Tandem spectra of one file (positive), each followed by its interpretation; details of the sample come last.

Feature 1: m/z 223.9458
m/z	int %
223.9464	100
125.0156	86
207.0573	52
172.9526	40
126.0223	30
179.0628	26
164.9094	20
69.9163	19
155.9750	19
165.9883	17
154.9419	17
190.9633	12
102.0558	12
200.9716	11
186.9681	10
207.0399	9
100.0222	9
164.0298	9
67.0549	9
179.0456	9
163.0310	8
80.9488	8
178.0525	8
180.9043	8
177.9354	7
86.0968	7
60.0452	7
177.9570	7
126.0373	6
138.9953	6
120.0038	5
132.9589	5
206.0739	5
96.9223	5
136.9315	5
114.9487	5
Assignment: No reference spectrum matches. Formula: undetermined. Eluted at 22 s.

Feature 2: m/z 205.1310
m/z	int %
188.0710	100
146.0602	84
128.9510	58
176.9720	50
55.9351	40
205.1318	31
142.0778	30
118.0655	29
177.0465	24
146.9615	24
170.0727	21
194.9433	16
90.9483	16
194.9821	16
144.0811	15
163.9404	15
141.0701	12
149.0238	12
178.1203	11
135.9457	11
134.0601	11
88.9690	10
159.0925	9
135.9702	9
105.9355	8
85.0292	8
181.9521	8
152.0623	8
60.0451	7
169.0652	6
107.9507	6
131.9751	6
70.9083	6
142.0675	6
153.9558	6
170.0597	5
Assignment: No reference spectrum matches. Formula: undetermined. Losses from the precursor: HCN to 178.1203. Fragments with one fitting formula: 60.0451 C2H6NO+. Eluted at 121 s.

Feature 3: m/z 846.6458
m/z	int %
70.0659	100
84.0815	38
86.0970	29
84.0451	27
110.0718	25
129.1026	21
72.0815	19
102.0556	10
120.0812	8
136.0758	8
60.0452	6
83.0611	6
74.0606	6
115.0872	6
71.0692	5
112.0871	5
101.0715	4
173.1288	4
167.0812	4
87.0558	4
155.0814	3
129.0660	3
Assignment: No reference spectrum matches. Formula: undetermined. Fragments with one fitting formula: 129.1026 C6H13N2O+, 120.0812 C8H10N+, 115.0872 C5H11N2O+, 110.0718 C5H8N3+, 102.0556 C4H8NO2+, 86.0970 C5H12N+, 84.0815 C5H10N+, 84.0451 C4H6NO+, 83.0611 C4H7N2+, 74.0606 C3H8NO+, 72.0815 C4H10N+, 70.0659 C4H8N+, 60.0452 C2H6NO+. Eluted at 136 s.

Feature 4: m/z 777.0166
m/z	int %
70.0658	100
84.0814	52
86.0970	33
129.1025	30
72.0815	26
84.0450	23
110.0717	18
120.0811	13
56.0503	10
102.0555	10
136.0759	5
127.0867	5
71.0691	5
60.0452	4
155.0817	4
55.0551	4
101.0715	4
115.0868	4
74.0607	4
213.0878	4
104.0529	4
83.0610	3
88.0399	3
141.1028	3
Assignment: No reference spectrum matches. Formula: undetermined. Fragments with one fitting formula: 120.0811 C8H10N+, 110.0717 C5H8N3+, 102.0555 C4H8NO2+, 86.0970 C5H12N+, 84.0814 C5H10N+, 84.0450 C4H6NO+, 72.0815 C4H10N+, 70.0658 C4H8N+, 56.0503 C3H6N+. Eluted at 140 s.

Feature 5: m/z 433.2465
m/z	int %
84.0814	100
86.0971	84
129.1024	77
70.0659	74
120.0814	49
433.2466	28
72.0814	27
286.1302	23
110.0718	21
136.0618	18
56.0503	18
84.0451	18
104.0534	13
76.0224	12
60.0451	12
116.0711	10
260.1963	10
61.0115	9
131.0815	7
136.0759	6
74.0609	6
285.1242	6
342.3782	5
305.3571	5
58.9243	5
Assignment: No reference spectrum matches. Formula: undetermined. Fragments with one fitting formula: 131.0815 C5H11N2O2+, 120.0814 C8H10N+, 116.0711 C5H10NO2+, 110.0718 C5H8N3+, 86.0971 C5H12N+, 84.0814 C5H10N+, 84.0451 C4H6NO+, 74.0609 C3H8NO+, 72.0814 C4H10N+, 70.0659 C4H8N+, 60.0451 C2H6NO+, 56.0503 C3H6N+. Eluted at 140 s.

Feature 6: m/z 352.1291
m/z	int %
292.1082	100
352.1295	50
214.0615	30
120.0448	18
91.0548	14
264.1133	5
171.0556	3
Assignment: Tentative composition C19H18N3O4+. Confidence 0.56. Eluted at 143 s.
Peak assignments: 91.0548 = C7H7+; 120.0448 = C7H6NO+; 214.0615 = C11H8N3O2+ loss of C8H10O2; 264.1133 = C16H14N3O+ loss of C3H4O3; 292.1082 = C17H14N3O2+ loss of C2H4O2; 352.1295 = C19H18N3O4+ (precursor)

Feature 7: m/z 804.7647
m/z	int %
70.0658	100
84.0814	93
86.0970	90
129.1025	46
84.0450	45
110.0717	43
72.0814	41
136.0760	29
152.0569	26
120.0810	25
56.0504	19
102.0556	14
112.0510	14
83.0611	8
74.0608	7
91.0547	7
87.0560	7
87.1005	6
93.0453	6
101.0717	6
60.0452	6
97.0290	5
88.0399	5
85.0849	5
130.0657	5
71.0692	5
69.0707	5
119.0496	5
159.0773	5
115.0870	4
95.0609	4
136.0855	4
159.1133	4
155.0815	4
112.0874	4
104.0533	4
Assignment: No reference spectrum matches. Formula: undetermined. Fragments with one fitting formula: 130.0657 C9H8N+, 120.0810 C8H10N+, 112.0510 C4H6N3O+, 110.0717 C5H8N3+, 102.0556 C4H8NO2+, 101.0717 C4H9N2O+, 97.0290 C5H5O2+, 93.0453 C5H5N2+, 91.0547 C7H7+, 88.0399 C3H6NO2+, 87.0560 C3H7N2O+, 86.0970 C5H12N+, 84.0814 C5H10N+, 84.0450 C4H6NO+, 83.0611 C4H7N2+, 74.0608 C3H8NO+, 72.0814 C4H10N+, 70.0658 C4H8N+, 60.0452 C2H6NO+, 56.0504 C3H6N+. Eluted at 148 s.

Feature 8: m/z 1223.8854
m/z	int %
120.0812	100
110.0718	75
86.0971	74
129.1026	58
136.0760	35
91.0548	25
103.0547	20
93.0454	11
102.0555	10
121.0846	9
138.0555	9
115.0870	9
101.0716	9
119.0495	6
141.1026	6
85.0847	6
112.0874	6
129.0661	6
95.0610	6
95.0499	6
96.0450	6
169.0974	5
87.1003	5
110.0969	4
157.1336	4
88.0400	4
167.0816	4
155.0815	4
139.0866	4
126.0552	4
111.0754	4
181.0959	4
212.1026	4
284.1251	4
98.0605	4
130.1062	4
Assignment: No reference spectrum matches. Formula: undetermined. Fragments with one fitting formula: 141.1026 C7H13N2O+, 138.0555 C7H8NO2+, 136.0760 C8H10NO+, 129.1026 C6H13N2O+, 129.0661 C5H9N2O2+, 120.0812 C8H10N+, 115.0870 C5H11N2O+, 112.0874 C5H10N3+, 110.0718 C5H8N3+, 103.0547 C8H7+, 102.0555 C4H8NO2+, 101.0716 C4H9N2O+, 96.0450 C5H6NO+, 95.0610 C5H7N2+, 95.0499 C6H7O+, 93.0454 C5H5N2+, 91.0548 C7H7+, 86.0971 C5H12N+. Eluted at 151 s.

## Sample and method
Source: Mus musculus
MS platform: Q Exactive Plus
Run details: latitude and longitude as deposited: 35.19 N, 97.44 W; method: C8 reverse phase, positive polarity, ddMS2, Q Exactive Plus; extract: methanol-water then dichloromethane-methanol; material: lung tissue; treatment: influenza A virus infection; health: influenza
Dataset: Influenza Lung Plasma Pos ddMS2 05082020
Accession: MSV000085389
